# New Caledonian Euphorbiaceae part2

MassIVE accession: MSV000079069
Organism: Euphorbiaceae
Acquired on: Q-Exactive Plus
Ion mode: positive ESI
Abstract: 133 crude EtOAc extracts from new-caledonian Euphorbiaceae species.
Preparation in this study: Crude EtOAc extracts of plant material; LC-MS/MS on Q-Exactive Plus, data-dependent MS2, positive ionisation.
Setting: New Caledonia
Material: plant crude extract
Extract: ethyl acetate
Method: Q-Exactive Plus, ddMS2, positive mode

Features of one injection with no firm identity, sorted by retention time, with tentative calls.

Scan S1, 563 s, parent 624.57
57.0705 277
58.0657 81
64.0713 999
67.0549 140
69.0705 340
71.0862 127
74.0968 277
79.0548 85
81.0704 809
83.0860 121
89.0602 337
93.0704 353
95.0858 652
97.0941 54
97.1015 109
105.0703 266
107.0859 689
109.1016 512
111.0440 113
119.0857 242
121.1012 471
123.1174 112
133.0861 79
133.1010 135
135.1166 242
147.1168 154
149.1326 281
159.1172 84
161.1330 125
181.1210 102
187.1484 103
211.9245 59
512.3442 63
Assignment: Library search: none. No confident formula. Fragments with one fitting formula: 161.1330 C12H17+, 159.1172 C12H15+, 149.1326 C11H17+, 147.1168 C11H15+, 123.1174 C9H15+, 119.0857 C9H11+, 111.0440 C6H7O2+, 109.1016 C8H13+, 107.0859 C8H11+, 105.0703 C8H9+, 97.1015 C7H13+, 95.0858 C7H11+, 93.0704 C7H9+, 89.0602 C4H9O2+, 83.0860 C6H11+, 81.0704 C6H9+, 79.0548 C6H7+, 74.0968 C4H12N+, 58.0657 C3H8N+. Commonly read as 89.0602 (polyethylene glycol unit), though other structures fit.

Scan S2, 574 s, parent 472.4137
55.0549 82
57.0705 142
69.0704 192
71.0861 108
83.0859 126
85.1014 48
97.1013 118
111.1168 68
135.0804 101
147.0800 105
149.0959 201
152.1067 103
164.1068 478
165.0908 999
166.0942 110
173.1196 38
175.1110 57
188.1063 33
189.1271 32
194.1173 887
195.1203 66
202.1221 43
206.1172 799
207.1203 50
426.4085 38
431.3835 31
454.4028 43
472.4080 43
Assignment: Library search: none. No confident formula. Fragments with one fitting formula: 164.1068 C10H14NO+, 149.0959 C10H13O+, 135.0804 C9H11O+, 111.1168 C8H15+, 97.1013 C7H13+, 83.0859 C6H11+, 71.0861 C5H11+, 69.0704 C5H9+.

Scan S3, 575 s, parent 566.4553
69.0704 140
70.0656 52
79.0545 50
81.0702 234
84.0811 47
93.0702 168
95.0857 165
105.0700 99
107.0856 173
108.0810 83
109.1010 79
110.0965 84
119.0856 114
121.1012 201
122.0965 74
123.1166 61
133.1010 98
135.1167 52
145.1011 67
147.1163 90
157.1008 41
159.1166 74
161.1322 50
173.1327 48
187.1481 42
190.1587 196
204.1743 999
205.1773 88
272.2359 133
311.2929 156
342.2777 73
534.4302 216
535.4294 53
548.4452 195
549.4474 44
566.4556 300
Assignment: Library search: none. No confident formula. Fragments with one fitting formula: 159.1166 C12H15+, 145.1011 C11H13+, 123.1166 C9H15+, 122.0965 C8H12N+, 119.0856 C9H11+, 110.0965 C7H12N+, 109.1010 C8H13+, 108.0810 C7H10N+, 107.0856 C8H11+, 105.0700 C8H9+, 95.0857 C7H11+, 93.0702 C7H9+, 81.0702 C6H9+, 79.0545 C6H7+, 70.0656 C4H8N+, 69.0704 C5H9+.

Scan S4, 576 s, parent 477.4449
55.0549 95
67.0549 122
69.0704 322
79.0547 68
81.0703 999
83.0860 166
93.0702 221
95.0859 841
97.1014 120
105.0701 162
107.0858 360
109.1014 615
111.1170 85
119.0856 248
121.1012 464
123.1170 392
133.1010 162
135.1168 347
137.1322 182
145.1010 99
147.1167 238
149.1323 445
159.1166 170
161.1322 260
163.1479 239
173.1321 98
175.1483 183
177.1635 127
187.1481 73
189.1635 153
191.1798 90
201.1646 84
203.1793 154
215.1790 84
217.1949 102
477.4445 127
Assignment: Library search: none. No confident formula. Fragments with one fitting formula: 163.1479 C12H19+, 161.1322 C12H17+, 159.1166 C12H15+, 149.1323 C11H17+, 147.1167 C11H15+, 145.1010 C11H13+, 137.1322 C10H17+, 123.1170 C9H15+, 119.0856 C9H11+, 111.1170 C8H15+, 109.1014 C8H13+, 107.0858 C8H11+, 105.0701 C8H9+, 97.1014 C7H13+, 95.0859 C7H11+, 93.0702 C7H9+, 83.0860 C6H11+, 81.0703 C6H9+, 79.0547 C6H7+, 69.0704 C5H9+.

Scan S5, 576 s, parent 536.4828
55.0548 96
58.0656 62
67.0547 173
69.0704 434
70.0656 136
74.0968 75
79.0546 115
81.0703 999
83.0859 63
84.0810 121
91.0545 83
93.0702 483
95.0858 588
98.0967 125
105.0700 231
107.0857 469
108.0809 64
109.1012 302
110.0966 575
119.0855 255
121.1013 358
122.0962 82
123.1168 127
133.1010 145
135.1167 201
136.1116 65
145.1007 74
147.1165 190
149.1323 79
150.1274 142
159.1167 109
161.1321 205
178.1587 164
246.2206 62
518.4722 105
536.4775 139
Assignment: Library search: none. No confident formula. Fragments with one fitting formula: 159.1167 C12H15+, 149.1323 C11H17+, 123.1168 C9H15+, 122.0962 C8H12N+, 119.0855 C9H11+, 110.0966 C7H12N+, 109.1012 C8H13+, 108.0809 C7H10N+, 107.0857 C8H11+, 105.0700 C8H9+, 98.0967 C6H12N+, 95.0858 C7H11+, 93.0702 C7H9+, 91.0545 C7H7+, 84.0810 C5H10N+, 83.0859 C6H11+, 81.0703 C6H9+, 79.0546 C6H7+, 74.0968 C4H12N+, 70.0656 C4H8N+, 69.0704 C5H9+, 67.0547 C5H7+, 58.0656 C3H8N+, 55.0548 C4H7+.

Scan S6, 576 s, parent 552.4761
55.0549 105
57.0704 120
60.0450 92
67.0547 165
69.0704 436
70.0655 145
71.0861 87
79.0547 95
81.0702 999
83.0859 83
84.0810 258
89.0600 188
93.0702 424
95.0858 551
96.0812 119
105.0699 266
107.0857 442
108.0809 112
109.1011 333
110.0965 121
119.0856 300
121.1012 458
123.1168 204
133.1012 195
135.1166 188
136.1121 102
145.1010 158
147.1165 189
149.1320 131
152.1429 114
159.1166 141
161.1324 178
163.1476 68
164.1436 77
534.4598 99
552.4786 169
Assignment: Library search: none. No confident formula. Fragments with one fitting formula: 164.1436 C11H18N+, 161.1324 C12H17+, 159.1166 C12H15+, 145.1010 C11H13+, 136.1121 C9H14N+, 123.1168 C9H15+, 119.0856 C9H11+, 110.0965 C7H12N+, 109.1011 C8H13+, 108.0809 C7H10N+, 107.0857 C8H11+, 105.0699 C8H9+, 96.0812 C6H10N+, 95.0858 C7H11+, 93.0702 C7H9+, 89.0600 C4H9O2+, 84.0810 C5H10N+, 83.0859 C6H11+, 81.0702 C6H9+, 79.0547 C6H7+, 71.0861 C5H11+, 70.0655 C4H8N+, 69.0704 C5H9+, 67.0547 C5H7+, 60.0450 C2H6NO+, 57.0704 C4H9+. Commonly read as 89.0600 (polyethylene glycol unit), 84.0810 (lysine or pipecolate immonium), though other structures fit.

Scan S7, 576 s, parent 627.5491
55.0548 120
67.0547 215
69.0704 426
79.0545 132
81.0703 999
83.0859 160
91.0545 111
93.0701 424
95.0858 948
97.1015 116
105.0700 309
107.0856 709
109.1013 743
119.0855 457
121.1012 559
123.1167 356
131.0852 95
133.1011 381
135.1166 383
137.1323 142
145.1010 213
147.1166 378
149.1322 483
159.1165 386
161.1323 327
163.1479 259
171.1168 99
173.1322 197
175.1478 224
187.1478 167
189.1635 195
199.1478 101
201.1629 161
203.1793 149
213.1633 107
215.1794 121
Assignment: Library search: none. No confident formula. Fragments with one fitting formula: 171.1168 C13H15+, 163.1479 C12H19+, 161.1323 C12H17+, 147.1166 C11H15+, 145.1010 C11H13+, 137.1323 C10H17+, 123.1167 C9H15+, 119.0855 C9H11+, 109.1013 C8H13+, 107.0856 C8H11+, 105.0700 C8H9+, 97.1015 C7H13+, 95.0858 C7H11+, 93.0701 C7H9+, 91.0545 C7H7+, 83.0859 C6H11+, 81.0703 C6H9+, 79.0545 C6H7+, 69.0704 C5H9+, 67.0547 C5H7+, 55.0548 C4H7+.

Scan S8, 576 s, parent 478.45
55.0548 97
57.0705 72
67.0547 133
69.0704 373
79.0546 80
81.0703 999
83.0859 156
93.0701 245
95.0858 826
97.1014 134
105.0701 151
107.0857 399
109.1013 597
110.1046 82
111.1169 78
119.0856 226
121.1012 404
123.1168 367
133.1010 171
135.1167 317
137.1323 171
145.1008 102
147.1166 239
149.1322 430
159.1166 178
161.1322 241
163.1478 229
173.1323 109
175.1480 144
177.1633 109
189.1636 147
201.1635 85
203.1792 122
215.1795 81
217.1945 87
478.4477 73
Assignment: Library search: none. No confident formula. Fragments with one fitting formula: 173.1323 C13H17+, 149.1322 C11H17+, 147.1166 C11H15+, 137.1323 C10H17+, 123.1168 C9H15+, 119.0856 C9H11+, 111.1169 C8H15+, 109.1013 C8H13+, 107.0857 C8H11+, 105.0701 C8H9+, 97.1014 C7H13+, 95.0858 C7H11+, 93.0701 C7H9+, 83.0859 C6H11+, 81.0703 C6H9+, 79.0546 C6H7+, 69.0704 C5H9+, 67.0547 C5H7+, 55.0548 C4H7+.

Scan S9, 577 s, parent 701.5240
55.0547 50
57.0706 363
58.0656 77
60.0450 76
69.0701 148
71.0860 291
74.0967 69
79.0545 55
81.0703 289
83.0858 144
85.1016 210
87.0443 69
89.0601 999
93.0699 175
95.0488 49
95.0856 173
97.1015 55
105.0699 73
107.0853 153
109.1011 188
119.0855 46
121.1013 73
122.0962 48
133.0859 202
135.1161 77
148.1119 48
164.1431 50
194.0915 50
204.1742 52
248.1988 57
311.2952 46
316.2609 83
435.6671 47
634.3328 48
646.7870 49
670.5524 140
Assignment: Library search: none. No confident formula. Fragments with one fitting formula: 109.1011 C8H13+, 107.0853 C8H11+, 105.0699 C8H9+, 97.1015 C7H13+, 95.0856 C7H11+, 93.0699 C7H9+, 89.0601 C4H9O2+, 87.0443 C4H7O2+, 85.1016 C6H13+, 83.0858 C6H11+, 81.0703 C6H9+, 79.0545 C6H7+, 74.0967 C4H12N+, 71.0860 C5H11+, 69.0701 C5H9+, 60.0450 C2H6NO+, 58.0656 C3H8N+. Commonly read as 89.0601 (polyethylene glycol unit), though other structures fit.

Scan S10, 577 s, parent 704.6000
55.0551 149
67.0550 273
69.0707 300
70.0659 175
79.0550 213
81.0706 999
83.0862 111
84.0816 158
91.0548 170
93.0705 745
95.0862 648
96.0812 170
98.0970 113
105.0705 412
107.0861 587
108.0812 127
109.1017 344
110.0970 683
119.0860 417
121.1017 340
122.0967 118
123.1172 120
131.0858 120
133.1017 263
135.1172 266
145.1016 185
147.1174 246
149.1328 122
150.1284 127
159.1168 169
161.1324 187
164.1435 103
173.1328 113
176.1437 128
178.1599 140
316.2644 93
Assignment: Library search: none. No confident formula. Fragments with one fitting formula: 173.1328 C13H17+, 164.1435 C11H18N+, 161.1324 C12H17+, 159.1168 C12H15+, 150.1284 C10H16N+, 149.1328 C11H17+, 147.1174 C11H15+, 145.1016 C11H13+, 131.0858 C10H11+, 123.1172 C9H15+, 122.0967 C8H12N+, 119.0860 C9H11+, 110.0970 C7H12N+, 109.1017 C8H13+, 108.0812 C7H10N+, 107.0861 C8H11+, 105.0705 C8H9+, 98.0970 C6H12N+, 96.0812 C6H10N+, 95.0862 C7H11+, 93.0705 C7H9+, 91.0548 C7H7+, 83.0862 C6H11+. Commonly read as 91.0548 (benzyl or tropylium), though other structures fit.

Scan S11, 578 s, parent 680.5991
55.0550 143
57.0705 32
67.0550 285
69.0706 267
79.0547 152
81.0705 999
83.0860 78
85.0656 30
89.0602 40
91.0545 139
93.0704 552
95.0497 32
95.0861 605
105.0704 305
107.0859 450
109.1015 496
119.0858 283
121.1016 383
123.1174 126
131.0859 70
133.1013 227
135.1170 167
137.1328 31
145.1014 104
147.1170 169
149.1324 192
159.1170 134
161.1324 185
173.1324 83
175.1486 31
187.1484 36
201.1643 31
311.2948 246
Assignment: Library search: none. No confident formula. Fragments with one fitting formula: 173.1324 C13H17+, 161.1324 C12H17+, 159.1170 C12H15+, 149.1324 C11H17+, 147.1170 C11H15+, 145.1014 C11H13+, 131.0859 C10H11+, 123.1174 C9H15+, 119.0858 C9H11+, 109.1015 C8H13+, 107.0859 C8H11+, 105.0704 C8H9+, 95.0861 C7H11+, 93.0704 C7H9+, 91.0545 C7H7+, 83.0860 C6H11+, 81.0705 C6H9+, 79.0547 C6H7+.

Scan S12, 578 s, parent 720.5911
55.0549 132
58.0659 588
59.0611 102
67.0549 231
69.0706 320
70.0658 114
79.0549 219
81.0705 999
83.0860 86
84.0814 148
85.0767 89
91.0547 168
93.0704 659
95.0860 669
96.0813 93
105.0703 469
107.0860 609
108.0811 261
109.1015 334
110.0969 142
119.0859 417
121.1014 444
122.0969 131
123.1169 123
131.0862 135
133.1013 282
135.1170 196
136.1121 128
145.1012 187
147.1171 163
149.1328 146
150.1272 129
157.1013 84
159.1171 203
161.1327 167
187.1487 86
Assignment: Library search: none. No confident formula. Fragments with one fitting formula: 161.1327 C12H17+, 159.1171 C12H15+, 157.1013 C12H13+, 149.1328 C11H17+, 147.1171 C11H15+, 145.1012 C11H13+, 136.1121 C9H14N+, 131.0862 C10H11+, 123.1169 C9H15+, 122.0969 C8H12N+, 119.0859 C9H11+, 110.0969 C7H12N+, 109.1015 C8H13+, 108.0811 C7H10N+, 107.0860 C8H11+, 105.0703 C8H9+, 96.0813 C6H10N+, 95.0860 C7H11+, 93.0704 C7H9+, 91.0547 C7H7+, 85.0767 C4H9N2+, 84.0814 C5H10N+, 83.0860 C6H11+, 81.0705 C6H9+. Commonly read as 91.0547 (benzyl or tropylium), though other structures fit.

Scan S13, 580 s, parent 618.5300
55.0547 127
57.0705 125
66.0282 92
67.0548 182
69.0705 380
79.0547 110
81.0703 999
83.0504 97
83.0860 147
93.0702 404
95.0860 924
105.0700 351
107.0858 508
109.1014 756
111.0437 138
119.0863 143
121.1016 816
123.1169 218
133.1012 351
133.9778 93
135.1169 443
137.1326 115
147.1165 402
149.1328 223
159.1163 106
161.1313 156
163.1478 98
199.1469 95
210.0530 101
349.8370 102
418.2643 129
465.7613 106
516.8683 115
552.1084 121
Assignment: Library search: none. No confident formula. Fragments with one fitting formula: 149.1328 C11H17+, 137.1326 C10H17+, 123.1169 C9H15+, 109.1014 C8H13+, 107.0858 C8H11+, 105.0700 C8H9+, 95.0860 C7H11+, 93.0702 C7H9+, 83.0860 C6H11+, 81.0703 C6H9+, 79.0547 C6H7+, 69.0705 C5H9+, 67.0548 C5H7+, 55.0547 C4H7+.

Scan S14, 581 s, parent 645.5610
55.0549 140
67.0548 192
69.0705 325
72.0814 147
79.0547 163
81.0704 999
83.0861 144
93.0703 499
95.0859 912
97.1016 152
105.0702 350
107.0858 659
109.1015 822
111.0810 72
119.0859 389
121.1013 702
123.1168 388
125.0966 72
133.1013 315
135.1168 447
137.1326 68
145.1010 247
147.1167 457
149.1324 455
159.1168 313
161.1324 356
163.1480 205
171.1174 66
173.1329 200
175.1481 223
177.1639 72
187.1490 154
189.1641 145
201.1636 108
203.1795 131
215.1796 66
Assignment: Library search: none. No confident formula. Fragments with one fitting formula: 173.1329 C13H17+, 171.1174 C13H15+, 163.1480 C12H19+, 161.1324 C12H17+, 159.1168 C12H15+, 149.1324 C11H17+, 147.1167 C11H15+, 145.1010 C11H13+, 137.1326 C10H17+, 125.0966 C8H13O+, 123.1168 C9H15+, 119.0859 C9H11+, 111.0810 C7H11O+, 109.1015 C8H13+, 107.0858 C8H11+, 105.0702 C8H9+, 97.1016 C7H13+, 95.0859 C7H11+, 93.0703 C7H9+, 83.0861 C6H11+, 81.0704 C6H9+, 79.0547 C6H7+, 72.0814 C4H10N+, 67.0548 C5H7+.

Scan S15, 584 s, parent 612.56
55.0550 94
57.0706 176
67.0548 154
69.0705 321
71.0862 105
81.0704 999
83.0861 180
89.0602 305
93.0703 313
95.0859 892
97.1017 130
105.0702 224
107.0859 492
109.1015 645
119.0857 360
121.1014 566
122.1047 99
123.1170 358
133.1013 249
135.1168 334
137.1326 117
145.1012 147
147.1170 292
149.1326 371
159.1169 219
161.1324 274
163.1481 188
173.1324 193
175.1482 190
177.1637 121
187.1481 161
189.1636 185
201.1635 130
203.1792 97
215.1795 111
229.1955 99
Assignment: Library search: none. No confident formula. Fragments with one fitting formula: 173.1324 C13H17+, 163.1481 C12H19+, 161.1324 C12H17+, 159.1169 C12H15+, 149.1326 C11H17+, 147.1170 C11H15+, 145.1012 C11H13+, 137.1326 C10H17+, 123.1170 C9H15+, 119.0857 C9H11+, 109.1015 C8H13+, 107.0859 C8H11+, 105.0702 C8H9+, 97.1017 C7H13+, 95.0859 C7H11+, 93.0703 C7H9+, 89.0602 C4H9O2+, 83.0861 C6H11+, 81.0704 C6H9+, 67.0548 C5H7+. Commonly read as 89.0602 (polyethylene glycol unit), though other structures fit.

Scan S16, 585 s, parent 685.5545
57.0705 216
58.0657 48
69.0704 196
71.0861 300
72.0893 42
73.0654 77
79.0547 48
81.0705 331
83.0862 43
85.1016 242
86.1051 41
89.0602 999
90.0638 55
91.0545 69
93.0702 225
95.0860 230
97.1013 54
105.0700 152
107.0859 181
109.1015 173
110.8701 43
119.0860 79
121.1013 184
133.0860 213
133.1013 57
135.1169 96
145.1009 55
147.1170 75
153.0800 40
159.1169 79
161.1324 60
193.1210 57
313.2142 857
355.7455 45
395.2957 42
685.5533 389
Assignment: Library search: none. No confident formula. Fragments with one fitting formula: 161.1324 C12H17+, 159.1169 C12H15+, 147.1170 C11H15+, 119.0860 C9H11+, 109.1015 C8H13+, 107.0859 C8H11+, 105.0700 C8H9+, 97.1013 C7H13+, 95.0860 C7H11+, 93.0702 C7H9+, 91.0545 C7H7+, 89.0602 C4H9O2+, 85.1016 C6H13+, 81.0705 C6H9+, 71.0861 C5H11+, 69.0704 C5H9+. Commonly read as 89.0602 (polyethylene glycol unit), though other structures fit.
